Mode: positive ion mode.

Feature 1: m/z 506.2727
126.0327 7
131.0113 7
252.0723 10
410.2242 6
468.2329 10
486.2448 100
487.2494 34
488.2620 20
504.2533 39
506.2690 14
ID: Losses from the precursor: H2O to 488.2620. Observed at 3.5 min.

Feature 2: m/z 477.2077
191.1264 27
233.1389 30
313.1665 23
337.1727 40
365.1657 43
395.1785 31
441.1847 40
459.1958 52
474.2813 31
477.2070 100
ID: Losses from the precursor: H2O to 459.1958, 2 H2O to 441.1847. Observed at 3.2 min.

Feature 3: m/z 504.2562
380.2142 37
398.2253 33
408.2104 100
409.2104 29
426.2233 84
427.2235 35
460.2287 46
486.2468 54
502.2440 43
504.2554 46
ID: No confident match or formula. Observed at 4.2 min.

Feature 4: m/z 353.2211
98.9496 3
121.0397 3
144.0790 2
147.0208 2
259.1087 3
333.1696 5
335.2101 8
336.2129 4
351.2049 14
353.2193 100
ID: Losses from the precursor: H2O to 335.2101. Ion formula probably C20H30N2NaO2+. This scan alone may not settle the call. Observed at 4.1 min.

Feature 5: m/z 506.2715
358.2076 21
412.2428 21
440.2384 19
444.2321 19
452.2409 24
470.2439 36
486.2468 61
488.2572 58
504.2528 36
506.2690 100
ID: Unassigned. Observed at 3.7 min.

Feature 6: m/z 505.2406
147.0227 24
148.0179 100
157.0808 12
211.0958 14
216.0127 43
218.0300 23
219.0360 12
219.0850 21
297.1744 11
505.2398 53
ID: Unassigned. Observed at 4.1 min.

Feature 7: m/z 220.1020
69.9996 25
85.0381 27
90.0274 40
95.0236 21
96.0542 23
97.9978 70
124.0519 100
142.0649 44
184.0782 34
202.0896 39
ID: No confident match or formula. Observed at 0.7 min.

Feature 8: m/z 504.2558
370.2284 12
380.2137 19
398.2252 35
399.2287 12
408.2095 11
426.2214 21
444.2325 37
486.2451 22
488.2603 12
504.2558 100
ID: Losses from the precursor: H2O to 486.2451, C2H4O2 to 444.2325. Observed at 3.8 min.

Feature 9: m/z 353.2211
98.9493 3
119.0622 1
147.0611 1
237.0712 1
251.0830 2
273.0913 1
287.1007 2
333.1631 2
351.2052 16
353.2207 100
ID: Ion formula probably C20H30N2NaO2+. This scan alone may not settle the call. Observed at 4.0 min.

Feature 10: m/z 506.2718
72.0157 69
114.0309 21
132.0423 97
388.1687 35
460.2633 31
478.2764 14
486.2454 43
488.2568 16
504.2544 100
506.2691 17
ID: Losses from the precursor: CO to 478.2764, CH2O2 to 460.2633. Observed at 3.7 min.

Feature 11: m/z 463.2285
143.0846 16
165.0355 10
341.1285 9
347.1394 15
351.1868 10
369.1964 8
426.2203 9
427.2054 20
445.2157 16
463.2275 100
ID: Losses from the precursor: H2O to 445.2157, 2 H2O to 427.2054. Observed at 3.8 min.

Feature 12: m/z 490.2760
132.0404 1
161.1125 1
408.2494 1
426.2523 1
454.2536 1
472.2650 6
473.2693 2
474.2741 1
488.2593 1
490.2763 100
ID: Losses from the precursor: H2O to 472.2650, 2 H2O to 454.2536. Observed at 3.6 min.

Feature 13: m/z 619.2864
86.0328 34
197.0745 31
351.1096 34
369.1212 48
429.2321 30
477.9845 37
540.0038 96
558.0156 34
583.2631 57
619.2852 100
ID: Losses from the precursor: 2 H2O to 583.2631. Observed at 3.7 min.

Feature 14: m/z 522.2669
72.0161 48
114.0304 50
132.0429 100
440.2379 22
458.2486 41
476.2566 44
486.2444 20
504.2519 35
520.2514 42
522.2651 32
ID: Losses from the precursor: 2 H2O to 486.2444, CH2O2 + H2O to 458.2486. Observed at 3.2 min.

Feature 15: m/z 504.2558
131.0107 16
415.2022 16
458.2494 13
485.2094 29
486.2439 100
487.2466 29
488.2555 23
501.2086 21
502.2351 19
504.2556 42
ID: Losses from the precursor: H2O to 486.2439, CH2O2 to 458.2494. Observed at 3.6 min.

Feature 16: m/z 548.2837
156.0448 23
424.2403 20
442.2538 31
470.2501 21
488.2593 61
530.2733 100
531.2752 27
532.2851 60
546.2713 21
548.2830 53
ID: Losses from the precursor: H2O to 530.2733, C2H4O2 to 488.2593. Ion formula probably C27H43NNaO9+. Confidence 0.55. Observed at 4.2 min.

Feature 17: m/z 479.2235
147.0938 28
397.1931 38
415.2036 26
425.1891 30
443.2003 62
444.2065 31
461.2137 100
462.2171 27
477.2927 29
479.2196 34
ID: Losses from the precursor: H2O to 461.2137, 2 H2O to 443.2003, 3 H2O to 425.1891. Observed at 3.9 min.

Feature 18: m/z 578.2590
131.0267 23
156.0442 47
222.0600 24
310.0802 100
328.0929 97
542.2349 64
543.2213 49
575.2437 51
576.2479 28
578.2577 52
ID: Losses from the precursor: H2O + NH3 to 543.2213, 2 H2O to 542.2349. Observed at 3.8 min.

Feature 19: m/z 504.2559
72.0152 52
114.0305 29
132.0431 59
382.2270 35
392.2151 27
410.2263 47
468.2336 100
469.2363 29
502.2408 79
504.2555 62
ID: Losses from the precursor: 2 H2O to 468.2336. Observed at 4.0 min.

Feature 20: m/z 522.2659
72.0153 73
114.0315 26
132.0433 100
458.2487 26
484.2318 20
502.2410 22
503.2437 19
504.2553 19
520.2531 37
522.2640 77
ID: Losses from the precursor: H2O to 504.2553, CH2O2 + H2O to 458.2487. Observed at 3.4 min.

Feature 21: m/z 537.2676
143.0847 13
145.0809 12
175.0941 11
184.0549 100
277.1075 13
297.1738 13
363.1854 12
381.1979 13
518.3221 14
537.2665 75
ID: Fragments with one fitting formula: 143.0847 C11H11+. Observed at 4.2 min.

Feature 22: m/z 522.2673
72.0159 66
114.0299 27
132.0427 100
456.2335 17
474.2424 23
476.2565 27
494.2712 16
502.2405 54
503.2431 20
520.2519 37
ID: Losses from the precursor: CO to 494.2712. Observed at 3.4 min.

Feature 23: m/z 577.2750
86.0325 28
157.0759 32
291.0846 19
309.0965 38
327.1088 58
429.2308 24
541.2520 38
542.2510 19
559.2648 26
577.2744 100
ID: Losses from the precursor: H2O to 559.2648, 2 H2O to 541.2520. Fragments with one fitting formula: 157.0759 C10H9N2+. Observed at 3.4 min.

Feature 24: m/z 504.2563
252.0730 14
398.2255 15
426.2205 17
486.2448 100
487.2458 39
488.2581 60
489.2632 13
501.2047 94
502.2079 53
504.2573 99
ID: Losses from the precursor: H2O to 486.2448. Observed at 3.5 min.

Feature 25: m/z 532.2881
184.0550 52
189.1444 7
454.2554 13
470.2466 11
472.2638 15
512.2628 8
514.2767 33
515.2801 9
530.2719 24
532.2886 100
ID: Losses from the precursor: H2O to 514.2767, C2H4O2 to 472.2638. Observed at 4.1 min.

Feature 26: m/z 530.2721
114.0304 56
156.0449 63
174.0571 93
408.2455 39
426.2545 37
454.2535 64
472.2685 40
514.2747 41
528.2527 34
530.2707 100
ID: No confident match or formula. Observed at 4.0 min.

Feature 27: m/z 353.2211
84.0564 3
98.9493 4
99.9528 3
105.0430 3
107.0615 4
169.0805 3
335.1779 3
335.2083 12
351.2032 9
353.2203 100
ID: Ion formula probably C20H30N2NaO2+. This scan alone may not settle the call. Observed at 4.1 min.

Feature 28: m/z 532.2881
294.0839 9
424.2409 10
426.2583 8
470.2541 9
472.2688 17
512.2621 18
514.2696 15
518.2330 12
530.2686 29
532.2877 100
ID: Not annotated. Observed at 3.9 min.

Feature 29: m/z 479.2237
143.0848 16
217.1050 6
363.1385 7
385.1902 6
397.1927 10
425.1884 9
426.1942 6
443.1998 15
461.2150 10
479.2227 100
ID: Losses from the precursor: 2 H2O to 443.1998. Fragments with one fitting formula: 143.0848 C11H11+. Observed at 3.7 min.

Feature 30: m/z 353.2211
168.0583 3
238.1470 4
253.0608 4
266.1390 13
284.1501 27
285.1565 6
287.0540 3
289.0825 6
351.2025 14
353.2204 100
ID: Ion formula probably C20H30N2NaO2+. This scan alone may not settle the call. Observed at 3.9 min.

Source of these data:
Study organism: Several mushrooms species
MS platform: impact HD
Study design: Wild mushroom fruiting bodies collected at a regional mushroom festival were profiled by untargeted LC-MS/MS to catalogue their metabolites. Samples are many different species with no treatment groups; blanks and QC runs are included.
Extract: methanol
Setting: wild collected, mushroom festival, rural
Material: mushroom fruiting body tissue
Study: Mount Pisgah Mushrooms 2019 Samples
Keywords: Mushrooms, Mount Pisgah
